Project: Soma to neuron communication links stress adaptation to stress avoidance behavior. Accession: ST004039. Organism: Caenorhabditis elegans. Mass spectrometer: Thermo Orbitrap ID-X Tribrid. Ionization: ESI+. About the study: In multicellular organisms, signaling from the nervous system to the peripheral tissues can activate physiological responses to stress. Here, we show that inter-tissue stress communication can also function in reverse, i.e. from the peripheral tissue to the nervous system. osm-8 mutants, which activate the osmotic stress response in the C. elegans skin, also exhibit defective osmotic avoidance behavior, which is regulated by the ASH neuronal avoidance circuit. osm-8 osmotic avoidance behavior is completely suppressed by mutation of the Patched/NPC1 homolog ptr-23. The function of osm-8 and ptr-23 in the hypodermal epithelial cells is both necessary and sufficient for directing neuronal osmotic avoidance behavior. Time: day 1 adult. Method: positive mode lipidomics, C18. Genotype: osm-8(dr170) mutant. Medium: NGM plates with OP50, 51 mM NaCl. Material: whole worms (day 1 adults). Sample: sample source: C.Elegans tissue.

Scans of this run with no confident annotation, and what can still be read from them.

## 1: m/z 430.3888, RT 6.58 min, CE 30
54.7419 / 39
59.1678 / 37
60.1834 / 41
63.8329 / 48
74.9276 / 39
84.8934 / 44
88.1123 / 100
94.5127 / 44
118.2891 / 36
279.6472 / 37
Best ion formula, uncertain: C25H52NO4+. Some main peaks are unassigned, so the spectrum may be mixed. The spectrum may be mixed.

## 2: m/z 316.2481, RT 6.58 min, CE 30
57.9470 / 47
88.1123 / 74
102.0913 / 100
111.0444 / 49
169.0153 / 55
Best ion formula, uncertain: C17H34NO4+. The spectrum may be mixed.
Assigned peaks: 88.1123: C5H14N+ | 102.0913: C5H12NO+ | 111.0444: C6H7O2+

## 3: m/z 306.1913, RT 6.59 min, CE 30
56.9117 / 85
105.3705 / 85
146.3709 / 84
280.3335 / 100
Best ion formula, uncertain: C14H28NO6+. This scan alone may not settle the call. Some main peaks are unassigned, so the spectrum may be mixed.

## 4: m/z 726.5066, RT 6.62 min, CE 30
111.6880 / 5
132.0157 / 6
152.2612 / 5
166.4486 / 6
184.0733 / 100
Likely formula C40H72NO8P ([M+H]+, ion C40H73NO8P+). Class: Glycerophospholipids. This scan alone may not settle the call.
Assigned peaks: 184.0733: C5H15NO4P+

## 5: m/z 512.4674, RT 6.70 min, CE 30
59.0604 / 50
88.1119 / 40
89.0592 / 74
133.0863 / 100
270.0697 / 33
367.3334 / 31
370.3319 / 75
Best ion formula, uncertain: C31H62NO4+. The spectrum may be mixed.
Assigned peaks: 88.1119: C5H14N+ | 370.3319: C22H44NO3+
Candidates for C31H61NO4 [M+H]+, with the chance of each: 0.10 3-[2-[2-(2-docosoxyethoxy)ethoxy]ethoxy]propanenitrile, CCCCCCCCCCCCCCCCCCCCCCOCCOCCOCCOCCC#N | 0.90 not listed

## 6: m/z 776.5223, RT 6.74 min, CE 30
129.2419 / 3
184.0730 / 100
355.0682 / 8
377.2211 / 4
Best ion formula, uncertain: C44H75NO8P+. Class: Glycerophospholipids. The spectrum may be mixed.
Assigned peaks: 184.0730: C5H15NO4P+

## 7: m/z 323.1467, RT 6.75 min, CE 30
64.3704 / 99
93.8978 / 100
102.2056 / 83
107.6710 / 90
Ion formula C15H24NaO6+; adduct and structure open. This ion alone may not settle the call. Some main peaks are unassigned, so the spectrum may be mixed. The spectrum may be mixed.

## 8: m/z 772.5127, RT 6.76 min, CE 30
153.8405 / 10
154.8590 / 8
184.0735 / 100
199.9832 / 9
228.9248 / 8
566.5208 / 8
Tentatively the lipid PS 35:3 (C41H74NO10P, [M+H]+).
Assigned peaks: 184.0735: C5H15NO4P+
